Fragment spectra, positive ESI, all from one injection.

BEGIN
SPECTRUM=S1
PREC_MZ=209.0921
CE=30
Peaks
209.0934=1.00 (C10H13N2O3+ precursor)
86.0970=0.56
121.0290=0.33 (C7H5O2+)
175.1199=0.26
181.0984=0.25 (C9H13N2O2+)
191.0826=0.23 (C10H11N2O2+)
70.0656=0.23 (C4H8N+)
72.0448=0.23 (C3H6NO+)
114.0922=0.20
123.0640=0.20
158.0432=0.20
157.0352=0.19
84.0449=0.18 (C4H6NO+)
125.0718=0.16 (C6H9N2O+)
163.0879=0.16 (C9H11N2O+)
84.0814=0.15 (C5H10N+)
122.0605=0.11 (C7H8NO+)
194.0044=0.11
177.0554=0.10
148.1130=0.10
191.0714=0.09
72.0812=0.08 (C4H10N+)
END
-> C10H13N2O3+; most likely C10H12N2O3 as [M+H]+. No structure assigned.

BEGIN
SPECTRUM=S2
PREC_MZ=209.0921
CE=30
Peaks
209.0935=1.00 (C10H13N2O3+ precursor)
86.0969=0.49
121.0292=0.28 (C7H5O2+)
72.0449=0.23 (C3H6NO+)
181.0979=0.23 (C9H13N2O2+)
157.0354=0.22
191.0826=0.22 (C10H11N2O2+)
175.1201=0.21
70.0656=0.21 (C4H8N+)
84.0812=0.19 (C5H10N+)
123.0640=0.18
125.0716=0.17 (C6H9N2O+)
163.0876=0.17 (C9H11N2O+)
84.0450=0.16 (C4H6NO+)
158.0433=0.16
114.0919=0.15
122.0607=0.13 (C7H8NO+)
87.0446=0.11 (C4H7O2+)
181.1349=0.09
121.0656=0.09 (C8H9O+)
72.0812=0.08 (C4H10N+)
194.0040=0.08
END
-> C10H13N2O3+; most likely C10H12N2O3 as [M+H]+. No structure assigned.

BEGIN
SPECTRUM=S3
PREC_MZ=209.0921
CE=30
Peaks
209.0934=1.00 (C10H13N2O3+ precursor)
86.0969=0.46
157.0352=0.28
121.0290=0.28 (C7H5O2+)
125.0718=0.27 (C6H9N2O+)
72.0448=0.25 (C3H6NO+)
70.0656=0.25 (C4H8N+)
84.0812=0.23 (C5H10N+)
181.0982=0.22 (C9H13N2O2+)
175.1201=0.21
163.0876=0.19 (C9H11N2O+)
158.0428=0.17
191.0825=0.16 (C10H11N2O2+)
123.0639=0.16
87.0445=0.16 (C4H7O2+)
84.0449=0.16 (C4H6NO+)
114.0923=0.14
123.0926=0.14 (C7H11N2+)
122.0610=0.13 (C7H8NO+)
177.0559=0.10
149.0606=0.08 (C9H9O2+)
181.1344=0.08
END
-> C10H13N2O3+; most likely C10H12N2O3 as [M+H]+. No structure assigned.

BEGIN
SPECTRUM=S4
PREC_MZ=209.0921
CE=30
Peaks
209.0934=1.00 (C10H13N2O3+ precursor)
86.0969=0.59
125.0716=0.35 (C6H9N2O+)
70.0656=0.34 (C4H8N+)
84.0813=0.29 (C5H10N+)
157.0353=0.26
72.0449=0.26 (C3H6NO+)
181.0977=0.26 (C9H13N2O2+)
123.0923=0.25 (C7H11N2+)
121.0290=0.23 (C7H5O2+)
114.0920=0.23
158.0430=0.22
163.0877=0.21 (C9H11N2O+)
84.0449=0.20 (C4H6NO+)
175.1198=0.19
87.0445=0.19 (C4H7O2+)
123.0642=0.18
191.0828=0.14 (C10H11N2O2+)
181.1346=0.14
122.0606=0.12 (C7H8NO+)
72.0811=0.11 (C4H10N+)
177.0556=0.09
END
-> The ion is C10H13N2O3+.

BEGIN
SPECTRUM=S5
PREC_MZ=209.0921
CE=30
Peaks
209.0935=1.00 (C10H13N2O3+ precursor)
86.0969=0.51
125.0716=0.40 (C6H9N2O+)
84.0813=0.30 (C5H10N+)
70.0656=0.29 (C4H8N+)
181.0981=0.29 (C9H13N2O2+)
157.0353=0.26
158.0431=0.24
121.0291=0.24 (C7H5O2+)
72.0449=0.24 (C3H6NO+)
175.1199=0.22
123.0639=0.22
87.0447=0.21 (C4H7O2+)
123.0923=0.19 (C7H11N2+)
191.0827=0.19 (C10H11N2O2+)
163.0875=0.16 (C9H11N2O+)
181.1346=0.16
114.0920=0.13
84.0449=0.13 (C4H6NO+)
122.0606=0.10 (C7H8NO+)
149.0605=0.09 (C9H9O2+)
177.0556=0.08
END
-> The ion is C10H13N2O3+.

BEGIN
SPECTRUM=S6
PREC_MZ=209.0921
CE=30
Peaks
209.0935=1.00 (C10H13N2O3+ precursor)
86.0970=0.56
125.0717=0.47 (C6H9N2O+)
84.0813=0.37 (C5H10N+)
87.0445=0.34 (C4H7O2+)
70.0656=0.33 (C4H8N+)
157.0352=0.33
72.0449=0.29 (C3H6NO+)
158.0432=0.28
123.0924=0.26 (C7H11N2+)
175.1200=0.24
181.1347=0.23
181.0985=0.21 (C9H13N2O2+)
114.0921=0.20
121.0291=0.19 (C7H5O2+)
191.0827=0.18 (C10H11N2O2+)
84.0449=0.18 (C4H6NO+)
123.0639=0.17
163.0873=0.14 (C9H11N2O+)
122.0608=0.14 (C7H8NO+)
177.0557=0.11
191.1194=0.09
END
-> C10H13N2O3+; most likely C10H12N2O3 as [M+H]+. No structure assigned.

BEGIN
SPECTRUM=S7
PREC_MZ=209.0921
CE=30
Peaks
209.0934=1.00 (C10H13N2O3+ precursor)
87.0446=0.66 (C4H7O2+)
125.0717=0.55 (C6H9N2O+)
123.0924=0.54 (C7H11N2+)
84.0449=0.47 (C4H6NO+)
72.0449=0.45 (C3H6NO+)
84.0813=0.35 (C5H10N+)
70.0656=0.32 (C4H8N+)
175.1200=0.30
86.0970=0.26
123.0641=0.23
191.0826=0.20 (C10H11N2O2+)
181.1348=0.20
177.0561=0.20
101.0604=0.18 (C5H9O2+)
109.0767=0.17 (C6H9N2+)
181.0986=0.17 (C9H13N2O2+)
121.0290=0.13 (C7H5O2+)
122.0610=0.12 (C7H8NO+)
149.0607=0.10 (C9H9O2+)
181.0619=0.09 (C8H9N2O3+)
59.0495=0.09 (C3H7O+)
END
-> C10H13N2O3+; most likely C10H12N2O3 as [M+H]+. No structure assigned.

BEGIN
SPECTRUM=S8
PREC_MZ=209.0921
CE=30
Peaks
209.0933=1.00 (C10H13N2O3+ precursor)
87.0445=0.59 (C4H7O2+)
123.0924=0.56 (C7H11N2+)
72.0448=0.51 (C3H6NO+)
125.0716=0.45 (C6H9N2O+)
84.0449=0.38 (C4H6NO+)
84.0813=0.30 (C5H10N+)
109.0767=0.29 (C6H9N2+)
175.1201=0.29
181.0982=0.23 (C9H13N2O2+)
70.0655=0.22 (C4H8N+)
101.0602=0.19 (C5H9O2+)
191.0827=0.19 (C10H11N2O2+)
86.0970=0.19
177.0557=0.17
181.1348=0.17
123.0640=0.15
122.0608=0.12 (C7H8NO+)
121.0291=0.12 (C7H5O2+)
181.0618=0.10 (C8H9N2O3+)
55.0546=0.10 (C4H7+)
59.0495=0.09 (C3H7O+)
END
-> C10H13N2O3+; most likely C10H12N2O3 as [M+H]+. No structure assigned.

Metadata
Acquired on: Thermo Orbitrap Exploris 480
Sample: extract: 50% methanol, C18 solid phase extraction; material: feces; clinical group: ME/CFS patient; chromatography: Reversed phase; CORTECS UPLC T3 (50 x 2.1mm, 1.6um); condition: MECFS; sample source: Fecal sample
Project: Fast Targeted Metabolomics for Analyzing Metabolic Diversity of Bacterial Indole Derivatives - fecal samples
